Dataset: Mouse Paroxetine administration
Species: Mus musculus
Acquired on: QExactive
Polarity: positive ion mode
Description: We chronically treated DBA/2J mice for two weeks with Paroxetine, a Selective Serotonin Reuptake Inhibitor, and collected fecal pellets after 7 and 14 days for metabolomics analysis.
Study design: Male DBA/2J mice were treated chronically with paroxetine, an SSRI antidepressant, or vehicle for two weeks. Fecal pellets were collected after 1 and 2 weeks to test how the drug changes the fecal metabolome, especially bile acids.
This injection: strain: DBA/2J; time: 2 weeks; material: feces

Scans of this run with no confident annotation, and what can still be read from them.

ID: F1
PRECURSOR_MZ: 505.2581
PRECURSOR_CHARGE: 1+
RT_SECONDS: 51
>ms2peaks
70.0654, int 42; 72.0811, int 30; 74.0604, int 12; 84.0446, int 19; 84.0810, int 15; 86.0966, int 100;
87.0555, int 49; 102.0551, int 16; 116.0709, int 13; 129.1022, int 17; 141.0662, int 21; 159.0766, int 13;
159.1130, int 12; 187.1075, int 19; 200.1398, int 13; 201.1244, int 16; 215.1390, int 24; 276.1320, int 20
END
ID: Low-mass fragments fit 159.0766 C6H11N2O3+, 116.0709 C5H10NO2+, 102.0551 C4H8NO2+, 87.0555 C3H7N2O+, 86.0966 C5H12N+, 84.0810 C5H10N+, 84.0446 C4H6NO+, 74.0604 C3H8NO+, 72.0811 C4H10N+, 70.0654 C4H8N+.

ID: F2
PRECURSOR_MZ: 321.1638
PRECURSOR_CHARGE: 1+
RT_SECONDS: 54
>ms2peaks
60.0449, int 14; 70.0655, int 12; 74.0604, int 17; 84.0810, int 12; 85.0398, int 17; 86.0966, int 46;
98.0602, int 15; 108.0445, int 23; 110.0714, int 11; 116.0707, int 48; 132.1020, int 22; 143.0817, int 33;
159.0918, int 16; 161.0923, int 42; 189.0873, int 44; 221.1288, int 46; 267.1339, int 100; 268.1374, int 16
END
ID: Tentative composition C13H25N2O7+. A better scan would help confirm this.
Annotated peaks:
- 267.1339 C13H19N2O4+ loss of 3 H2O
- 221.1288 C12H17N2O2+
- 189.0873 C7H13N2O4+
- 161.0923 C6H13N2O3+
- 159.0918 C10H11N2+
- 143.0817 C6H11N2O2+
- 132.1020 C6H14NO2+
- 116.0707 C5H10NO2+
- 108.0445 C6H6NO+
- 98.0602 C5H8NO+
- 86.0966 C5H12N+
- 85.0398 C3H5N2O+
- 84.0810 C5H10N+
- 74.0604 C3H8NO+
- 70.0655 C4H8N+
- 60.0449 C2H6NO+

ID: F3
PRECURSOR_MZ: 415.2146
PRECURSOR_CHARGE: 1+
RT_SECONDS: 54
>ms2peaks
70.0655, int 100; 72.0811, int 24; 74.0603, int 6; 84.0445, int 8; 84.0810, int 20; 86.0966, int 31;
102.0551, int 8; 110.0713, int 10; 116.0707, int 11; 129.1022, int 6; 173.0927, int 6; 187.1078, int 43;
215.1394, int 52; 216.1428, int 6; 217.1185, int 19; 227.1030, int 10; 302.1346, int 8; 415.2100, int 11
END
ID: Low-mass fragments fit 116.0707 C5H10NO2+, 102.0551 C4H8NO2+, 86.0966 C5H12N+, 84.0810 C5H10N+, 84.0445 C4H6NO+, 74.0603 C3H8NO+, 72.0811 C4H10N+, 70.0655 C4H8N+.

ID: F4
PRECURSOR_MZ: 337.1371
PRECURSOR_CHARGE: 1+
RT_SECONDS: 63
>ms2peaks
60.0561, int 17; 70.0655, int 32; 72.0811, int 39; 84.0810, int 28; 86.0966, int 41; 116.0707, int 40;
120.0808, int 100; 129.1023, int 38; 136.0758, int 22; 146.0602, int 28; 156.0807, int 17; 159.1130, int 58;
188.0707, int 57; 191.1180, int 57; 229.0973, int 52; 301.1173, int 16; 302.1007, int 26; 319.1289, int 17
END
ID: Likely formula C16H20N2O6 ([M+H]+, ion C16H21N2O6+).
Annotated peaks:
- 319.1289 C16H19N2O5+ loss of H2O
- 302.1007 C16H16NO5+ loss of H2O + NH3
- 301.1173 C16H17N2O4+ loss of 2 H2O
- 229.0973 C13H13N2O2+
- 191.1180 C11H15N2O+
- 188.0707 C11H10NO2+
- 159.1130 C7H15N2O2+
- 156.0807 C11H10N+
- 146.0602 C9H8NO+
- 136.0758 C8H10NO+
- 129.1023 C6H13N2O+
- 116.0707 C5H10NO2+
- 86.0966 C5H12N+
- 84.0810 C5H10N+
- 72.0811 C4H10N+
- 70.0655 C4H8N+

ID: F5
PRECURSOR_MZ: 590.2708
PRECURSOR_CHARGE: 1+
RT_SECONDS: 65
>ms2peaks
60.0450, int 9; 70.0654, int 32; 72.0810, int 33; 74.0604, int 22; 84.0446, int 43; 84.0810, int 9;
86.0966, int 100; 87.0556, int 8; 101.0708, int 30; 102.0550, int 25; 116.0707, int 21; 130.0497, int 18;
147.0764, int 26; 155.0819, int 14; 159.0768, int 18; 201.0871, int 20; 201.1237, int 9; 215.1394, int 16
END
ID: Low-mass fragments fit 147.0764 C5H11N2O3+, 130.0497 C5H8NO3+, 116.0707 C5H10NO2+, 102.0550 C4H8NO2+, 101.0708 C4H9N2O+, 87.0556 C3H7N2O+, 86.0966 C5H12N+, 84.0810 C5H10N+, 84.0446 C4H6NO+, 74.0604 C3H8NO+, 72.0810 C4H10N+, 70.0654 C4H8N+, 60.0450 C2H6NO+.

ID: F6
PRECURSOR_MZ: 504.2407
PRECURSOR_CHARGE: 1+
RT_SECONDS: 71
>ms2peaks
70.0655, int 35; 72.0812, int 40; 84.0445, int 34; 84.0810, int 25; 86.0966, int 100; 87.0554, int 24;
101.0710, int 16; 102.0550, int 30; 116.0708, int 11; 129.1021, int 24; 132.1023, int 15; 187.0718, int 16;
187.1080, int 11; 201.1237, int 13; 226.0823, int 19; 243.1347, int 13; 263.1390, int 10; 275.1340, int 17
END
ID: Low-mass fragments fit 132.1023 C6H14NO2+, 116.0708 C5H10NO2+, 102.0550 C4H8NO2+, 101.0710 C4H9N2O+, 87.0554 C3H7N2O+, 86.0966 C5H12N+, 84.0810 C5H10N+, 84.0445 C4H6NO+, 72.0812 C4H10N+, 70.0655 C4H8N+.

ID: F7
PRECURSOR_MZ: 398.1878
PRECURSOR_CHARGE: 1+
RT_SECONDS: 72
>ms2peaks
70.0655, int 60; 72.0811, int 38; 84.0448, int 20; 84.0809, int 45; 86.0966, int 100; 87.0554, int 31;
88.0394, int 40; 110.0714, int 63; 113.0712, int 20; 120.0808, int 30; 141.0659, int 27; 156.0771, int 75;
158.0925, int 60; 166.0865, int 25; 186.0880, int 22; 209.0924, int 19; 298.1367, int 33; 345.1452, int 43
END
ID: Low-mass fragments fit 141.0659 C6H9N2O2+, 113.0712 C5H9N2O+, 88.0394 C3H6NO2+, 87.0554 C3H7N2O+, 86.0966 C5H12N+, 84.0809 C5H10N+, 84.0448 C4H6NO+, 72.0811 C4H10N+, 70.0655 C4H8N+.

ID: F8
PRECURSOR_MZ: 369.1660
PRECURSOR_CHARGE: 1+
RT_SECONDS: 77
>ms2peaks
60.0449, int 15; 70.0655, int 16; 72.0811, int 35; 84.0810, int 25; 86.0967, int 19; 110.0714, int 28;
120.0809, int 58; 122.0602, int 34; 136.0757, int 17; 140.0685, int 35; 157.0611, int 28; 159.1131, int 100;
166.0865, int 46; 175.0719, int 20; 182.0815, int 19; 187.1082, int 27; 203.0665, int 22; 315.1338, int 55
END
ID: Losses from the precursor: 3 H2O to 315.1338, C8H13NO5 to 166.0865. Low-mass fragments fit 86.0967 C5H12N+, 84.0810 C5H10N+, 72.0811 C4H10N+, 70.0655 C4H8N+, 60.0449 C2H6NO+. Formula candidates: C17H25N2O7+, score 0.35.

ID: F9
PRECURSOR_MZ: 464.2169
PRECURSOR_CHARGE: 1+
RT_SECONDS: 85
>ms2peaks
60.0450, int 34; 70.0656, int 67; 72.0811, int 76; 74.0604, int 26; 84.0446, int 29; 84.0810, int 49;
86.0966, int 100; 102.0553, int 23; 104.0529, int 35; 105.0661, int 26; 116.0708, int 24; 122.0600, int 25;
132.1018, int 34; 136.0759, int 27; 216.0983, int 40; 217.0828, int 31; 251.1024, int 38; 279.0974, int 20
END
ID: Low-mass fragments fit 116.0708 C5H10NO2+, 105.0661 C3H9N2O2+, 102.0553 C4H8NO2+, 86.0966 C5H12N+, 84.0810 C5H10N+, 84.0446 C4H6NO+, 74.0604 C3H8NO+, 72.0811 C4H10N+, 70.0656 C4H8N+, 60.0450 C2H6NO+. Formula candidates: C26H30N3O5+, score 0.10.

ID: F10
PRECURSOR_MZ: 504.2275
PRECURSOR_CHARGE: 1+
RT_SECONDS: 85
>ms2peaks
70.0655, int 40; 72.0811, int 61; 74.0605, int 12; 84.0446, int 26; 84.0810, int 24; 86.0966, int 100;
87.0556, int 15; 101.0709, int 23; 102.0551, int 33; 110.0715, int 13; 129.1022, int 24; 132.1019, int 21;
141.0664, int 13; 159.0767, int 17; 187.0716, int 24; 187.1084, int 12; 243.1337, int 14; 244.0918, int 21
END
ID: Tentative composition C20H34N5O10+.
Annotated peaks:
- 244.0918 C9H14N3O5+
- 243.1337 C11H19N2O4+
- 187.1084 C8H15N2O3+
- 187.0716 C7H11N2O4+
- 159.0767 C6H11N2O3+
- 141.0664 C6H9N2O2+
- 132.1019 C6H14NO2+
- 129.1022 C6H13N2O+
- 110.0715 C5H8N3+
- 102.0551 C4H8NO2+
- 101.0709 C4H9N2O+
- 87.0556 C3H7N2O+
- 86.0966 C5H12N+
- 84.0810 C5H10N+
- 84.0446 C4H6NO+
- 74.0605 C3H8NO+
- 72.0811 C4H10N+
- 70.0655 C4H8N+

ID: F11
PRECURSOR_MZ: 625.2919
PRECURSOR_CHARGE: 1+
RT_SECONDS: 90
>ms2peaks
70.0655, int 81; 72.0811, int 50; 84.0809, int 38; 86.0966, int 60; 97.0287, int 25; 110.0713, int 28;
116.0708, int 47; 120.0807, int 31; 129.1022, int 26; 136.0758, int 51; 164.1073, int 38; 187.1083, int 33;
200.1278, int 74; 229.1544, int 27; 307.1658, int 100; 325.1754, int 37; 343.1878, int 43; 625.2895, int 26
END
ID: Low-mass fragments fit 116.0708 C5H10NO2+, 97.0287 C5H5O2+, 86.0966 C5H12N+, 84.0809 C5H10N+, 72.0811 C4H10N+, 70.0655 C4H8N+.

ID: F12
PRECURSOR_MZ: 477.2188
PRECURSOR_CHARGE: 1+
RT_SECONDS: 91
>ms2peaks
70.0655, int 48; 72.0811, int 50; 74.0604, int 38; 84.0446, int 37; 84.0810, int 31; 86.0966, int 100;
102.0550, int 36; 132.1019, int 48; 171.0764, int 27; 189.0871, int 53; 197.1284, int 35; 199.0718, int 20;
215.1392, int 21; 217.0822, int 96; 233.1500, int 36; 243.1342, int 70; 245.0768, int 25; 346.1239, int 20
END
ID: Tentative composition C19H33N4O10+.
Annotated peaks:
- 346.1239 C13H20N3O8+
- 245.0768 C9H13N2O6+
- 243.1342 C11H19N2O4+
- 233.1500 C10H21N2O4+
- 217.0822 C8H13N2O5+
- 215.1392 C10H19N2O3+
- 199.0718 C8H11N2O4+
- 197.1284 C10H17N2O2+
- 189.0871 C7H13N2O4+
- 171.0764 C7H11N2O3+
- 132.1019 C6H14NO2+
- 102.0550 C4H8NO2+
- 86.0966 C5H12N+
- 84.0810 C5H10N+
- 84.0446 C4H6NO+
- 74.0604 C3H8NO+
- 72.0811 C4H10N+
- 70.0655 C4H8N+

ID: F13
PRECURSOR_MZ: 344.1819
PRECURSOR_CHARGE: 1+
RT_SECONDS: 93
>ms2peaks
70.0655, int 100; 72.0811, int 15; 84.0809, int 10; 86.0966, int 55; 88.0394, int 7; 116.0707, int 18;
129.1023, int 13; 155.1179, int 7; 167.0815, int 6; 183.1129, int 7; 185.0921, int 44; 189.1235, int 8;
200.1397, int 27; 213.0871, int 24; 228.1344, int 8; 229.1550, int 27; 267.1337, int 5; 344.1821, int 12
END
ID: Tentatively Asp-Pro-Ile, CCC(C)C(NC(=O)C1CCCN1C(=O)C(N)CC(=O)O)C(=O)O or a related isomer (C15H25N3O6, [M+H]+).
Annotated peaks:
- 344.1821 C15H26N3O6+ precursor
- 267.1337 C13H19N2O4+ loss of C2H7NO2
- 229.1550 C11H21N2O3+
- 228.1344 C10H18N3O3+
- 213.0871 C9H13N2O4+
- 200.1397 C9H18N3O2+
- 189.1235 C8H17N2O3+
- 185.0921 C8H13N2O3+
- 183.1129 C9H15N2O2+
- 167.0815 C8H11N2O2+
- 155.1179 C8H15N2O+
- 129.1023 C6H13N2O+
- 116.0707 C5H10NO2+
- 88.0394 C3H6NO2+
- 86.0966 C5H12N+
- 84.0809 C5H10N+
- 72.0811 C4H10N+
- 70.0655 C4H8N+
Chance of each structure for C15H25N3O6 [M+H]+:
- 0.24 Asp-Pro-Ile, CCC(C)C(NC(=O)C1CCCN1C(=O)C(N)CC(=O)O)C(=O)O
- 0.16 Asp-Pro-Leu, CC(C)CC(NC(=O)C1CCCN1C(=O)C(N)CC(=O)O)C(=O)O
- 0.60 not listed

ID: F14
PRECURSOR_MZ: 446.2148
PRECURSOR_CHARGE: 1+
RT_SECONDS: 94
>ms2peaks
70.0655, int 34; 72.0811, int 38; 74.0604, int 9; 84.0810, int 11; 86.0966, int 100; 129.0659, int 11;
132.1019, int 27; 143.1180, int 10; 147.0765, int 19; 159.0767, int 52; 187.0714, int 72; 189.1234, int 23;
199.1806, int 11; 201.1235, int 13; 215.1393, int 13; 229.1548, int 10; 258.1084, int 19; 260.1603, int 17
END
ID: Tentative composition C19H32N3O9+. This ion alone may not settle the call.
Annotated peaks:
- 260.1603 C11H22N3O4+
- 258.1084 C10H16N3O5+
- 229.1548 C11H21N2O3+
- 215.1393 C10H19N2O3+
- 201.1235 C9H17N2O3+
- 199.1806 C11H23N2O+
- 189.1234 C8H17N2O3+
- 187.0714 C7H11N2O4+
- 159.0767 C6H11N2O3+
- 147.0765 C5H11N2O3+
- 143.1180 C7H15N2O+
- 132.1019 C6H14NO2+
- 129.0659 C5H9N2O2+
- 86.0966 C5H12N+
- 84.0810 C5H10N+
- 74.0604 C3H8NO+
- 72.0811 C4H10N+
- 70.0655 C4H8N+

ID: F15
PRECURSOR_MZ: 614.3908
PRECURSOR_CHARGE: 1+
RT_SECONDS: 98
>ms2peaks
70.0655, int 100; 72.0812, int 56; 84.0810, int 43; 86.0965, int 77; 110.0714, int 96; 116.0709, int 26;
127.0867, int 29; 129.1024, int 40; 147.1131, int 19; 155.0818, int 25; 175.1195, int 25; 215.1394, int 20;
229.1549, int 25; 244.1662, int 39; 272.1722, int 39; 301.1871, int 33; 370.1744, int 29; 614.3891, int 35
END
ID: Tentative composition C28H52N7O8+. A better scan would help confirm this.
Annotated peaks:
- 614.3891 C28H52N7O8+ precursor
- 301.1871 C13H25N4O4+
- 272.1722 C11H22N5O3+
- 244.1662 C11H22N3O3+
- 229.1549 C11H21N2O3+
- 215.1394 C10H19N2O3+
- 175.1195 C6H15N4O2+
- 155.0818 C7H11N2O2+
- 147.1131 C6H15N2O2+
- 129.1024 C6H13N2O+
- 127.0867 C6H11N2O+
- 116.0709 C5H10NO2+
- 110.0714 C5H8N3+
- 86.0965 C5H12N+
- 84.0810 C5H10N+
- 72.0812 C4H10N+
- 70.0655 C4H8N+

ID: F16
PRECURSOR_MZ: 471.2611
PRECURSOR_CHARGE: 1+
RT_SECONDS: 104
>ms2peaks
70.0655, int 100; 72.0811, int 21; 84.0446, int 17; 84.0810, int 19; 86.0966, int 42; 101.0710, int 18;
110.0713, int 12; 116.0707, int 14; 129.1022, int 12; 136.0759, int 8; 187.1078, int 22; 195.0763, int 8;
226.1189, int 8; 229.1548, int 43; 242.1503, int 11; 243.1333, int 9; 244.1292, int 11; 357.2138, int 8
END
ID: Low-mass fragments fit 116.0707 C5H10NO2+, 101.0710 C4H9N2O+, 86.0966 C5H12N+, 84.0810 C5H10N+, 84.0446 C4H6NO+, 72.0811 C4H10N+, 70.0655 C4H8N+.

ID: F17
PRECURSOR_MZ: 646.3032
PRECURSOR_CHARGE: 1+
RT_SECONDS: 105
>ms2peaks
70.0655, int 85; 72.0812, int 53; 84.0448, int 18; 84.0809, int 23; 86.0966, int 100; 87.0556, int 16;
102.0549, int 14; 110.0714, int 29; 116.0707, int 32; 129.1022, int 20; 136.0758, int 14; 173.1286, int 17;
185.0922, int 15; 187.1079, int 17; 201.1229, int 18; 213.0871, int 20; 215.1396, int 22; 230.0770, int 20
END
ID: Likely formula C26H43N7O12 ([M+H]+, ion C26H44N7O12+).
Annotated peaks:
- 230.0770 C8H12N3O5+
- 215.1396 C10H19N2O3+
- 213.0871 C9H13N2O4+
- 201.1229 C9H17N2O3+
- 187.1079 C8H15N2O3+
- 185.0922 C8H13N2O3+
- 173.1286 C8H17N2O2+
- 136.0758 C8H10NO+
- 129.1022 C6H13N2O+
- 116.0707 C5H10NO2+
- 110.0714 C5H8N3+
- 102.0549 C4H8NO2+
- 87.0556 C3H7N2O+
- 86.0966 C5H12N+
- 84.0809 C5H10N+
- 84.0448 C4H6NO+
- 72.0812 C4H10N+
- 70.0655 C4H8N+

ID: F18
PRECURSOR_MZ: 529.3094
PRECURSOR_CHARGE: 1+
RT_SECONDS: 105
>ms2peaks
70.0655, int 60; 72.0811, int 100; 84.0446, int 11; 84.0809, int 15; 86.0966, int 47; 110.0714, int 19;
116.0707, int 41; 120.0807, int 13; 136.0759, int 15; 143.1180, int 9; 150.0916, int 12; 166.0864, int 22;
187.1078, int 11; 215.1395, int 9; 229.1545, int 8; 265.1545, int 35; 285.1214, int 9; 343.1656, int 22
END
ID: Low-mass fragments fit 116.0707 C5H10NO2+, 86.0966 C5H12N+, 84.0809 C5H10N+, 84.0446 C4H6NO+, 72.0811 C4H10N+, 70.0655 C4H8N+.

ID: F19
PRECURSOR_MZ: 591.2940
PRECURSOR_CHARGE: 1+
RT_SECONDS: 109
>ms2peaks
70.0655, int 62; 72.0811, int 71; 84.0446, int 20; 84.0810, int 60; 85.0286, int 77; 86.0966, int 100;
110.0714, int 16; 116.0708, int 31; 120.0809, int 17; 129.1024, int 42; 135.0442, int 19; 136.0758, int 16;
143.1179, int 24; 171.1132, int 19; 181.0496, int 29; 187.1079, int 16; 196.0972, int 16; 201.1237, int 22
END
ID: Low-mass fragments fit 116.0708 C5H10NO2+, 86.0966 C5H12N+, 85.0286 C4H5O2+, 84.0810 C5H10N+, 84.0446 C4H6NO+, 72.0811 C4H10N+, 70.0655 C4H8N+.

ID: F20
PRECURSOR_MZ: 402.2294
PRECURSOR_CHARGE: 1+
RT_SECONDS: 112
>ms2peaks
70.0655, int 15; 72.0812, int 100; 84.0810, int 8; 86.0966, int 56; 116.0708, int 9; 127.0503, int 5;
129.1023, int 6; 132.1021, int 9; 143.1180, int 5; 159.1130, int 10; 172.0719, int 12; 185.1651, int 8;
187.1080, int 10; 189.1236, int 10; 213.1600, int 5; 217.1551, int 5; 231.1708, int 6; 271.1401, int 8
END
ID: Low-mass fragments fit 116.0708 C5H10NO2+, 86.0966 C5H12N+, 84.0810 C5H10N+, 72.0812 C4H10N+, 70.0655 C4H8N+.

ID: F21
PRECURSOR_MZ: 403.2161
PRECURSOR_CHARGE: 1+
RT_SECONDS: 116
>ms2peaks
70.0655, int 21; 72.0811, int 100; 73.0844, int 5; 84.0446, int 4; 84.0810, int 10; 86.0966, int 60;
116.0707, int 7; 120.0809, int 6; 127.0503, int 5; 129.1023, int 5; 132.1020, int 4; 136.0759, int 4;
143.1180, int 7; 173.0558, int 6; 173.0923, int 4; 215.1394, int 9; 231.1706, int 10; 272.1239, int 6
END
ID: Likely formula C17H30N4O7 ([M+H]+, ion C17H31N4O7+). A better scan would help confirm this.
Annotated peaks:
- 272.1239 C11H18N3O5+
- 231.1706 C11H23N2O3+
- 215.1394 C10H19N2O3+
- 173.0923 C7H13N2O3+
- 173.0558 C6H9N2O4+
- 143.1180 C7H15N2O+
- 136.0759 C8H10NO+
- 132.1020 C6H14NO2+
- 129.1023 C6H13N2O+
- 127.0503 C5H7N2O2+
- 116.0707 C5H10NO2+
- 86.0966 C5H12N+
- 84.0810 C5H10N+
- 72.0811 C4H10N+
- 70.0655 C4H8N+

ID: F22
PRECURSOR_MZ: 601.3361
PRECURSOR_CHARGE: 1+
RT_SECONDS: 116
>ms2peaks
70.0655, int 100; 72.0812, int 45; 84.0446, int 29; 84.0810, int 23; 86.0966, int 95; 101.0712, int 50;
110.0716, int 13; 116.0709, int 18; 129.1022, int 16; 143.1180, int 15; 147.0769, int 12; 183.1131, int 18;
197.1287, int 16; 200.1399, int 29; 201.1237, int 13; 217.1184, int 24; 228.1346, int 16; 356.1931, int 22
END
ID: Low-mass fragments fit 116.0709 C5H10NO2+, 101.0712 C4H9N2O+, 86.0966 C5H12N+, 84.0810 C5H10N+, 84.0446 C4H6NO+, 72.0812 C4H10N+, 70.0655 C4H8N+.

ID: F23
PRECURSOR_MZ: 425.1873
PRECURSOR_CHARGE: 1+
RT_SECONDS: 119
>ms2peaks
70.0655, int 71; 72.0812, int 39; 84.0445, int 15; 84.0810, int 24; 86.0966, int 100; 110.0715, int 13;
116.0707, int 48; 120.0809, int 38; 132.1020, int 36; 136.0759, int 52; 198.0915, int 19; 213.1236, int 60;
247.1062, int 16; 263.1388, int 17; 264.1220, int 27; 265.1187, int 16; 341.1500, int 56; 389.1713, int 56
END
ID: Low-mass fragments fit 116.0707 C5H10NO2+, 86.0966 C5H12N+, 84.0810 C5H10N+, 84.0445 C4H6NO+, 72.0812 C4H10N+, 70.0655 C4H8N+. Formula candidates: C24H26FN2O4+, score 0.11.

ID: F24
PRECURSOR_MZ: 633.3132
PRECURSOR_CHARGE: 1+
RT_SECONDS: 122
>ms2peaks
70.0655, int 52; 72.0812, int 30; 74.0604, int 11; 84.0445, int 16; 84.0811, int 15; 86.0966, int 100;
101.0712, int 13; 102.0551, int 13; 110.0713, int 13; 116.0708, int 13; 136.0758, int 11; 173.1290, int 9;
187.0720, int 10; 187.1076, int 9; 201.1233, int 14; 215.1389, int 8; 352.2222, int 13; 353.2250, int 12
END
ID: Low-mass fragments fit 116.0708 C5H10NO2+, 102.0551 C4H8NO2+, 101.0712 C4H9N2O+, 86.0966 C5H12N+, 84.0811 C5H10N+, 84.0445 C4H6NO+, 74.0604 C3H8NO+, 72.0812 C4H10N+, 70.0655 C4H8N+.

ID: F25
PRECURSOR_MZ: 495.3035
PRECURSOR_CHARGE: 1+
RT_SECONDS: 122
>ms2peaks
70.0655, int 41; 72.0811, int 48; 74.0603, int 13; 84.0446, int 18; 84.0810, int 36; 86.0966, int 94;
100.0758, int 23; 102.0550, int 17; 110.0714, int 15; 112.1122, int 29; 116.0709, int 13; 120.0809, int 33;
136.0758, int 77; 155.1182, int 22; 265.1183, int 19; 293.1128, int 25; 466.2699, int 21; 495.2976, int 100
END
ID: Low-mass fragments fit 155.1182 C8H15N2O+, 116.0709 C5H10NO2+, 112.1122 C7H14N+, 102.0550 C4H8NO2+, 86.0966 C5H12N+, 84.0810 C5H10N+, 84.0446 C4H6NO+, 74.0603 C3H8NO+, 72.0811 C4H10N+, 70.0655 C4H8N+.
